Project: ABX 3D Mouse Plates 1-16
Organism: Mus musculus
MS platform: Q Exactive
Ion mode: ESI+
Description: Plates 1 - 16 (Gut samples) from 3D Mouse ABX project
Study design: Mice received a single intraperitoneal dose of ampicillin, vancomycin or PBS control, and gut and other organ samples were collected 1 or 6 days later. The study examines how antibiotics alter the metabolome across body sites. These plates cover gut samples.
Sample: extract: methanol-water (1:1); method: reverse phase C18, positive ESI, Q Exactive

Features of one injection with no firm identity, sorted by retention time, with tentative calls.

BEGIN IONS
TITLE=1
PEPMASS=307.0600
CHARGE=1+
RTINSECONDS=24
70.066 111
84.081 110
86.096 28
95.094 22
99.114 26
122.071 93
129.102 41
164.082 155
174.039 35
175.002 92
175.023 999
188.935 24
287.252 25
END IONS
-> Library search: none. Formula: undetermined. By mass alone: 122.071 C6H8N3+, 84.081 C5H10N+, 70.066 C4H8N+.

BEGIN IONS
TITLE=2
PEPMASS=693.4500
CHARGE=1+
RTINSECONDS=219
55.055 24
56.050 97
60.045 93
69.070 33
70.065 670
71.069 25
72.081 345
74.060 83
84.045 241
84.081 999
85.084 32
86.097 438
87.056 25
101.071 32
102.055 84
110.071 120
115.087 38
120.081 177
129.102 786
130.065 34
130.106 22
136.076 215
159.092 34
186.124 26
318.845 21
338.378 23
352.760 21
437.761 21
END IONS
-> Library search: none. Formula: undetermined. By mass alone: 136.076 C8H10NO+, 129.102 C6H13N2O+, 120.081 C8H10N+, 110.071 C5H8N3+, 102.055 C4H8NO2+, 86.097 C5H12N+, 84.081 C5H10N+, 84.045 C4H6NO+, 74.060 C3H8NO+, 72.081 C4H10N+, 70.065 C4H8N+, 60.045 C2H6NO+, 56.050 C3H6N+.

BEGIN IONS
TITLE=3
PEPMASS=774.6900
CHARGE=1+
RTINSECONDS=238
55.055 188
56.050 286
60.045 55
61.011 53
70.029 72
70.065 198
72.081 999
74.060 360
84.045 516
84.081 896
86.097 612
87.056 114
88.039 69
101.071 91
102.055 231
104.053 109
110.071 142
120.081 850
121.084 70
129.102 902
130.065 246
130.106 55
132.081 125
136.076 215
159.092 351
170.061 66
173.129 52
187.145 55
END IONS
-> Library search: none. Formula: undetermined. By mass alone: 173.129 C8H17N2O2+, 159.092 C10H11N2+, 136.076 C8H10NO+, 132.081 C9H10N+, 130.065 C9H8N+, 129.102 C6H13N2O+, 120.081 C8H10N+, 110.071 C5H8N3+, 102.055 C4H8NO2+, 101.071 C4H9N2O+, 88.039 C3H6NO2+, 87.056 C3H7N2O+, 86.097 C5H12N+, 84.081 C5H10N+, 84.045 C4H6NO+, 74.060 C3H8NO+, 72.081 C4H10N+, 70.065 C4H8N+, 70.029 C3H4NO+, 60.045 C2H6NO+, 56.050 C3H6N+, 55.055 C4H7+.

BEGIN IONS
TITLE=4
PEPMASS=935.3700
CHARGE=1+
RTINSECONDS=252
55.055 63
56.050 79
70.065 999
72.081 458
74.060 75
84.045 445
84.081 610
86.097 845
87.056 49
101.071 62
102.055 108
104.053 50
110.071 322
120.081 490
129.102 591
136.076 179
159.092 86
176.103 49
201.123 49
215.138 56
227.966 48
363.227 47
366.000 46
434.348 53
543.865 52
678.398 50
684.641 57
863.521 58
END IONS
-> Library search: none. Formula: undetermined. By mass alone: 159.092 C10H11N2+, 136.076 C8H10NO+, 129.102 C6H13N2O+, 120.081 C8H10N+, 110.071 C5H8N3+, 102.055 C4H8NO2+, 101.071 C4H9N2O+, 86.097 C5H12N+, 84.081 C5H10N+, 84.045 C4H6NO+, 74.060 C3H8NO+, 72.081 C4H10N+, 70.065 C4H8N+, 56.050 C3H6N+, 55.055 C4H7+.

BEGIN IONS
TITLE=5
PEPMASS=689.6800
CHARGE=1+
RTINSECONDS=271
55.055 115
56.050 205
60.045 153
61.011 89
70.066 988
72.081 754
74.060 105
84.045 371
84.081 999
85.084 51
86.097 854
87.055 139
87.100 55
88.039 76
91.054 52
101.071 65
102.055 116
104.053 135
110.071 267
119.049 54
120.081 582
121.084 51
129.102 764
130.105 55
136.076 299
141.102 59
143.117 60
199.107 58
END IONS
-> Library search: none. Formula: undetermined. By mass alone: 141.102 C7H13N2O+, 136.076 C8H10NO+, 129.102 C6H13N2O+, 120.081 C8H10N+, 110.071 C5H8N3+, 102.055 C4H8NO2+, 101.071 C4H9N2O+, 91.054 C7H7+, 88.039 C3H6NO2+, 87.055 C3H7N2O+, 86.097 C5H12N+, 84.081 C5H10N+, 84.045 C4H6NO+, 74.060 C3H8NO+, 72.081 C4H10N+, 70.066 C4H8N+, 60.045 C2H6NO+, 56.050 C3H6N+, 55.055 C4H7+.

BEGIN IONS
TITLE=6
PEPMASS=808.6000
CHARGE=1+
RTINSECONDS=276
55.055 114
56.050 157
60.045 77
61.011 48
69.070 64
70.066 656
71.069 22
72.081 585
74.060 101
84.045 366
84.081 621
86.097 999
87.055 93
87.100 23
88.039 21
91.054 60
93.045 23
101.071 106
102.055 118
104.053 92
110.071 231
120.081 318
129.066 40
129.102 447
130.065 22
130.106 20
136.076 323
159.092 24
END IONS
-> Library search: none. Formula: undetermined. By mass alone: 136.076 C8H10NO+, 129.102 C6H13N2O+, 120.081 C8H10N+, 110.071 C5H8N3+, 102.055 C4H8NO2+, 101.071 C4H9N2O+, 91.054 C7H7+, 87.055 C3H7N2O+, 86.097 C5H12N+, 84.081 C5H10N+, 84.045 C4H6NO+, 74.060 C3H8NO+, 72.081 C4H10N+, 70.066 C4H8N+, 69.070 C5H9+, 60.045 C2H6NO+, 56.050 C3H6N+, 55.055 C4H7+.

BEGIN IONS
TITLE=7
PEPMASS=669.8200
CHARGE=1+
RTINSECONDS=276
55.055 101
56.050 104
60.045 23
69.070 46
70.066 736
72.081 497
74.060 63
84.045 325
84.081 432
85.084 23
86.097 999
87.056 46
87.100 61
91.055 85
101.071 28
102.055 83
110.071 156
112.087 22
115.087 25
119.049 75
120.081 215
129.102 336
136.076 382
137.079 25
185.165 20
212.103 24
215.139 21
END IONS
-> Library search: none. Formula: undetermined. By mass alone: 136.076 C8H10NO+, 129.102 C6H13N2O+, 120.081 C8H10N+, 110.071 C5H8N3+, 102.055 C4H8NO2+, 91.055 C7H7+, 86.097 C5H12N+, 84.081 C5H10N+, 84.045 C4H6NO+, 74.060 C3H8NO+, 72.081 C4H10N+, 70.066 C4H8N+, 56.050 C3H6N+, 55.055 C4H7+.

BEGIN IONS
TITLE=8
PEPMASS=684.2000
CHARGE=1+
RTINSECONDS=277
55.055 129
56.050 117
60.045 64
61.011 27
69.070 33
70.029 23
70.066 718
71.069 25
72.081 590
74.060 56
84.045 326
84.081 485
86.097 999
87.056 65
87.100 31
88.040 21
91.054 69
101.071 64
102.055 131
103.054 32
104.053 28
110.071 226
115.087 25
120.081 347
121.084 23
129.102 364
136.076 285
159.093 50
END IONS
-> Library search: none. Formula: undetermined. By mass alone: 136.076 C8H10NO+, 129.102 C6H13N2O+, 120.081 C8H10N+, 110.071 C5H8N3+, 102.055 C4H8NO2+, 101.071 C4H9N2O+, 91.054 C7H7+, 87.056 C3H7N2O+, 86.097 C5H12N+, 84.081 C5H10N+, 84.045 C4H6NO+, 74.060 C3H8NO+, 72.081 C4H10N+, 70.066 C4H8N+, 60.045 C2H6NO+, 56.050 C3H6N+, 55.055 C4H7+.
